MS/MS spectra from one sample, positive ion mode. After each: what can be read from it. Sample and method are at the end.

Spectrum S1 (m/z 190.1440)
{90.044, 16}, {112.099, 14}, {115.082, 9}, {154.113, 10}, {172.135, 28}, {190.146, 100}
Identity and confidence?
Ion formula probably C9H20NO3+. tR 2.1 min.

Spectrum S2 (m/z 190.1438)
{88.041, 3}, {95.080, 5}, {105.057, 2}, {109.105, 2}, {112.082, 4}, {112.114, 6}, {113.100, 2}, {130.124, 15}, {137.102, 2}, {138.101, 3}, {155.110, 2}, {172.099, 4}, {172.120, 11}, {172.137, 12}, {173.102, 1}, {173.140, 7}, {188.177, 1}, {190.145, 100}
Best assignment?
The ion is C9H20NO3+. This scan alone may not settle the call. tR 2.1 min.

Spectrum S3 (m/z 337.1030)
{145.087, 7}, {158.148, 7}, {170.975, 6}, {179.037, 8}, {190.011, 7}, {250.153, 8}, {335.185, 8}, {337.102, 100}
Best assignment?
Ion formula probably C18H18NaO5+. This scan alone may not settle the call. tR 2.1 min.

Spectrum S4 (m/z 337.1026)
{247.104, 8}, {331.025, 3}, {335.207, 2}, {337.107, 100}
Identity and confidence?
Ion formula probably C18H18NaO5+. This scan alone may not settle the call. tR 2.0 min.

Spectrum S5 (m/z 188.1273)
{97.102, 9} "C7H13+ loss of C2H5NO3", {115.112, 29} "C7H15O+ loss of C2H3NO2", {130.106, 8}, {142.122, 15} "C8H16NO+ loss of CH2O2", {154.119, 8}, {172.097, 8} "C8H14NO3+ loss of CH4", {172.124, 7}, {188.128, 100} "C9H18NO3+ (precursor)"
Annotation?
Ion C9H18NO3+, likely [M+H]+ of C9H17NO3; structure open. (p = 0.86). tR 2.0 min.
Possible structures for C9H17NO3 [M+H]+ (probability): 2-amino-4-oxononanoic acid, CCCCCC(=O)CC(N)C(=O)O (0.15) | 2-Amino-8-oxononanoic acid, CC(=O)CCCCCC(N)C(=O)O (0.05) | 2-carbamoyl-3-methyl-2-propan-2-ylbutanoic acid, CC(C)C(C(N)=O)(C(=O)O)C(C)C (0.04) | something else (0.76)

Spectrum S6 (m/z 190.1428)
{112.110, 13}, {130.120, 6}, {131.125, 8}, {143.130, 9}, {154.096, 4}, {155.107, 6} "C9H15O2+ loss of H2O + NH3", {172.090, 4}, {172.132, 40} "C9H18NO2+ loss of H2O", {190.143, 100} "C9H20NO3+ (precursor)"
What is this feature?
Ion C9H20NO3+, likely [M+H]+ of C9H19NO3; structure open. This scan alone may not settle the call. (p = 0.88). tR 2.0 min.
Possible structures for C9H19NO3 [M+H]+ (probability): CCCCCC(O)C(N)CC(=O)O (in silico) (0.11) | something else (0.89)

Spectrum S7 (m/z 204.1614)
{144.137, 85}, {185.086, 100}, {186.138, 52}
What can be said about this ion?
Ion formula probably C10H22NO3+. This scan alone may not settle the call. tR 2.1 min.

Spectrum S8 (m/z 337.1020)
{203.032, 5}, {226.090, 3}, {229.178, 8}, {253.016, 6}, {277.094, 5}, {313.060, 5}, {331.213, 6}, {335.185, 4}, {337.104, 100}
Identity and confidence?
Ion formula probably C18H18NaO5+. This scan alone may not settle the call. tR 2.2 min.

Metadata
Species: Homo sapiens
Instrument: maXis
Preparation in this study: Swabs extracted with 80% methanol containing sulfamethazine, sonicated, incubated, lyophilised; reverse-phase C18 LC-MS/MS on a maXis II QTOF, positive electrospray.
This injection: treatment: decomposition of donor body outdoors; method: reverse phase C18, positive ESI, maXis II; material: skin swab; extract: 80% methanol; clinical group: deceased
Dataset: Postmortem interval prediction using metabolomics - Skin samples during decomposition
